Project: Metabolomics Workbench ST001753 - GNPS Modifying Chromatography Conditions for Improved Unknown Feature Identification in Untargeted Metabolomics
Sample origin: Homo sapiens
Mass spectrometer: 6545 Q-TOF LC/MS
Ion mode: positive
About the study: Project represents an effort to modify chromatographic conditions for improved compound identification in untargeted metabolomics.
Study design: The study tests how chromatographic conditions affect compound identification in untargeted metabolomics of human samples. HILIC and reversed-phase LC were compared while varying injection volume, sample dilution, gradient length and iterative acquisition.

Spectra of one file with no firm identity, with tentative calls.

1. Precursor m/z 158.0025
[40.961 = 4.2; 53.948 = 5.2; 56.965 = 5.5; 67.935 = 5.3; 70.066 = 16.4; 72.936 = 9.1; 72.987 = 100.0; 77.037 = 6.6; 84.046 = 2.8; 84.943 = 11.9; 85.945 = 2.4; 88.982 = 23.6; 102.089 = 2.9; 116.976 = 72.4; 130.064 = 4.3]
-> Likely inorganic or metal-containing ion. Confidence 0.80.

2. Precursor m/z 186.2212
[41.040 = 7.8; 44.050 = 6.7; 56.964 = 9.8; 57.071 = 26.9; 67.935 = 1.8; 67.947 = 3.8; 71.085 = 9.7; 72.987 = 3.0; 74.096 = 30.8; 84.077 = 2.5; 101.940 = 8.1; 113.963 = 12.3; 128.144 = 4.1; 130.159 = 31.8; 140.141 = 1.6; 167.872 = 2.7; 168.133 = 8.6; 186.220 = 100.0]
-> Best ion formula, uncertain: C12H28N+. The call may need more than this one scan. Confidence 0.84.
Assigned peaks: 186.220 C12H28N+ precursor | 130.159 C8H20N+ | 128.144 C8H18N+ | 74.096 C4H12N+ | 71.085 C5H11+ | 44.050 C2H6N+

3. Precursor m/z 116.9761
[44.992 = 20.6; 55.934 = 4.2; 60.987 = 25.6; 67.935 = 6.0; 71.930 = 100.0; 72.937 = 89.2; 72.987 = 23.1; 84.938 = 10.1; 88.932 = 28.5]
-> Likely inorganic or metal-containing ion. Confidence 0.80.

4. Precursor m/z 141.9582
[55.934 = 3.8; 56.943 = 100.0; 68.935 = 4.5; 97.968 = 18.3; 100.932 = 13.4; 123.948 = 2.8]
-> Likely inorganic or metal-containing ion. Confidence 0.80.

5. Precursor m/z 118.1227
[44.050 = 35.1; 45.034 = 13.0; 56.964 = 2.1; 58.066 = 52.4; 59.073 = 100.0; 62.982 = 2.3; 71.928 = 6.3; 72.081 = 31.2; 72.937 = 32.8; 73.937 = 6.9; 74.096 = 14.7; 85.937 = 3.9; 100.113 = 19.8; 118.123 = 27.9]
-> [M+H]+ of C6H15NO, probably N,N-Diethylethanolamine, CCN(CC)CCO. Likely class: Organonitrogen compounds. Confidence 0.83.
Assigned peaks: 118.123 C6H16NO+ precursor | 100.113 C6H14N+ | 74.096 C4H12N+ | 72.081 C4H10N+ | 58.066 C3H8N+ | 45.034 C2H5O+ | 44.050 C2H6N+
Structure candidates for C6H15NO [M+H]+, most likely first: 0.83 N,N-Diethylethanolamine, CCN(CC)CCO | 0.17 none of these

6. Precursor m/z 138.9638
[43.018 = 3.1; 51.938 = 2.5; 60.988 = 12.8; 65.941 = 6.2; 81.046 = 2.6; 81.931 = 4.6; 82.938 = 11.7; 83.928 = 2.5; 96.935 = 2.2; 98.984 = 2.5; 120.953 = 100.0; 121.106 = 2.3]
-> Likely inorganic or metal-containing ion. Confidence 0.80.

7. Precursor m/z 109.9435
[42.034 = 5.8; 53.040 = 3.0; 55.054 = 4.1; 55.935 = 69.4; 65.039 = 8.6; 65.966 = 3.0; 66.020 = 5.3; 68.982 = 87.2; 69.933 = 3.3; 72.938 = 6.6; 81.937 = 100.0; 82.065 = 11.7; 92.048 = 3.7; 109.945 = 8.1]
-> Likely inorganic or metal-containing ion. Confidence 0.80.

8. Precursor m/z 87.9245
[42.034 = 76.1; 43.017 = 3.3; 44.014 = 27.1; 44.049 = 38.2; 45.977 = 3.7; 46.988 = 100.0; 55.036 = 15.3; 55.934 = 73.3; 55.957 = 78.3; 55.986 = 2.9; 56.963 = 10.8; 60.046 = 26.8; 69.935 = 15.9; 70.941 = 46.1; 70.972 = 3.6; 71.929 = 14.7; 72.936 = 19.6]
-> Likely inorganic or metal-containing ion. Confidence 0.80.

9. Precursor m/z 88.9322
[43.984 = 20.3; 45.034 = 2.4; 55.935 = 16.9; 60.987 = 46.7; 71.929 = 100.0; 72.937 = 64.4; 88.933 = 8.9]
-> Likely inorganic or metal-containing ion. Confidence 0.80.

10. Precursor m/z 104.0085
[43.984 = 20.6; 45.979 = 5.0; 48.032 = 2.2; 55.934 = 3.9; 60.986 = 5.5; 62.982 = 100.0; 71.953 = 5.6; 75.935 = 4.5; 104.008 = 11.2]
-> Likely inorganic or metal-containing ion. Confidence 0.80.

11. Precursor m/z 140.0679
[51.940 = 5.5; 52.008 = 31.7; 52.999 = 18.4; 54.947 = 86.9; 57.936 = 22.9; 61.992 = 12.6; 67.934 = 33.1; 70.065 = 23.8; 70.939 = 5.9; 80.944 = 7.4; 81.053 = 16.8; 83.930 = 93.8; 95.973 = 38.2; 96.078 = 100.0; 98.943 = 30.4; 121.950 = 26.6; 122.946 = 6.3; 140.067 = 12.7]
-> Best ion formula, uncertain: C5H11NNaO2+. The call may need more than this one scan. Some main peaks are unassigned, so the spectrum may be mixed.

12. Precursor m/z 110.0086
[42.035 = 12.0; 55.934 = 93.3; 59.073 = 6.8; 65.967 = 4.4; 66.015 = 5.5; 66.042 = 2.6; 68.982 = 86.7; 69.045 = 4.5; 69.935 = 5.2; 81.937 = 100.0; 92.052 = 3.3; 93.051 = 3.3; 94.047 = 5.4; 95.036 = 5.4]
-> Likely inorganic or metal-containing ion. Confidence 0.80.

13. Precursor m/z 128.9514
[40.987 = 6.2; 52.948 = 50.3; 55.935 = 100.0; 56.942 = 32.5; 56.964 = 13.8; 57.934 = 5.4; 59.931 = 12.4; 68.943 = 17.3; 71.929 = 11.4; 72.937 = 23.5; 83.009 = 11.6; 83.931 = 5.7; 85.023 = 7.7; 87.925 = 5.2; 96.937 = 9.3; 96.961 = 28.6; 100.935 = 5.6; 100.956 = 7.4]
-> Likely inorganic or metal-containing ion. Confidence 0.80.

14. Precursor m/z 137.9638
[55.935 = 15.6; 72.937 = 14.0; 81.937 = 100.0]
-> Likely inorganic or metal-containing ion. Confidence 0.80.

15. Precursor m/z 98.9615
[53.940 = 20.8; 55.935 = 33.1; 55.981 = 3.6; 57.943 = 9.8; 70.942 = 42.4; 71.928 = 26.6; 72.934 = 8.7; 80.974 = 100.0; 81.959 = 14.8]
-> Likely inorganic or metal-containing ion. Confidence 0.80.

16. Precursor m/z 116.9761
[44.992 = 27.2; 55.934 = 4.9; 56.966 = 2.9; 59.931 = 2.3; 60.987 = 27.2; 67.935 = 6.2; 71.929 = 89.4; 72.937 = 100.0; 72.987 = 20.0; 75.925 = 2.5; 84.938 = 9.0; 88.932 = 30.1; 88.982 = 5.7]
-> Likely inorganic or metal-containing ion. Confidence 0.80.

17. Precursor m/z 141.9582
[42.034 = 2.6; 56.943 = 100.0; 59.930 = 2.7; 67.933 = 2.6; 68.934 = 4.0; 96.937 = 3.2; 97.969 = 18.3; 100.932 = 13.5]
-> Likely inorganic or metal-containing ion. Confidence 0.80.

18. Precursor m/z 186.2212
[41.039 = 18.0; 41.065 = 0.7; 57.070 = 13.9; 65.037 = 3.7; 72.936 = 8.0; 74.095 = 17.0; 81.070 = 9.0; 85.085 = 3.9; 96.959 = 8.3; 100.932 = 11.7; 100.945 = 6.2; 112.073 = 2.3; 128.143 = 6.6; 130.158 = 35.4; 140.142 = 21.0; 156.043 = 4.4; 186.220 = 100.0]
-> Composition C12H28N+; not identified further.

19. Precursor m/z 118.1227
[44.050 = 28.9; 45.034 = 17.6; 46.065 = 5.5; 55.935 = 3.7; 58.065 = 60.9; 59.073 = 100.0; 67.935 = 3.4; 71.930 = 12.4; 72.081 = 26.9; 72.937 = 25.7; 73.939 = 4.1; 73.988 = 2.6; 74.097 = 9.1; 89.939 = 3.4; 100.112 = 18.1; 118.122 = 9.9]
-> [M+H]+ of C6H15NO, probably N,N-Diethylethanolamine, CCN(CC)CCO. Likely class: Organonitrogen compounds. Confidence 0.79.
Assigned peaks: 118.122 C6H16NO+ precursor | 100.112 C6H14N+ | 74.097 C4H12N+ | 72.081 C4H10N+ | 58.065 C3H8N+ | 46.065 C2H8N+ | 45.034 C2H5O+ | 44.050 C2H6N+
Structure candidates for C6H15NO [M+H]+, most likely first: 0.79 N,N-Diethylethanolamine, CCN(CC)CCO | 0.21 none of these

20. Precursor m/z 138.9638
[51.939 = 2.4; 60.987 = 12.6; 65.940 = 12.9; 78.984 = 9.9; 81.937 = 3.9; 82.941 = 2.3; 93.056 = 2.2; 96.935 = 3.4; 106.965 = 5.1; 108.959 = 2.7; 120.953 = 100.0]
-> Likely inorganic or metal-containing ion. Confidence 0.80.

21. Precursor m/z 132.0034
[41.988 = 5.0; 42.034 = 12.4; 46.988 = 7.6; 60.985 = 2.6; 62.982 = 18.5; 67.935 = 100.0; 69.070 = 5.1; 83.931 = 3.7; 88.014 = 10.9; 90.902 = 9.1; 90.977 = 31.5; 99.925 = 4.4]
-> Likely inorganic or metal-containing ion. Confidence 0.80.

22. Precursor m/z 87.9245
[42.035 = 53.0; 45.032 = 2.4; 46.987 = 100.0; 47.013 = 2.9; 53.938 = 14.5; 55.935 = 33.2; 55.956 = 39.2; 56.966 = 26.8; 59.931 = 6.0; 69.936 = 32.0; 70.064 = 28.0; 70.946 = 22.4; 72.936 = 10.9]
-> Likely inorganic or metal-containing ion. Confidence 0.80.

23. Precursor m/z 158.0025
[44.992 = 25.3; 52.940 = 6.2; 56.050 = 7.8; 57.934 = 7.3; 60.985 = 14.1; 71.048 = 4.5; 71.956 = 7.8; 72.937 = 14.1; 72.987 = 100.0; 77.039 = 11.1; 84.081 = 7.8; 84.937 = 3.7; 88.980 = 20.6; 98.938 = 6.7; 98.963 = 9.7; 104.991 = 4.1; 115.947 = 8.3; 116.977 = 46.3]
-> Likely inorganic or metal-containing ion. Confidence 0.80.

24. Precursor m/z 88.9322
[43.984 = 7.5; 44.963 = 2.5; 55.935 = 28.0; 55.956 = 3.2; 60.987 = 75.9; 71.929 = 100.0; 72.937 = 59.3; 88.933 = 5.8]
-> Likely inorganic or metal-containing ion. Confidence 0.80.

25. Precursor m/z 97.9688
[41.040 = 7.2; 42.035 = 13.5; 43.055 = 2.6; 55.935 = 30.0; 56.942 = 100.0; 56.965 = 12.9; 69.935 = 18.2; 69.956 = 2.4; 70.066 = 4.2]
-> Likely inorganic or metal-containing ion. Confidence 0.80.
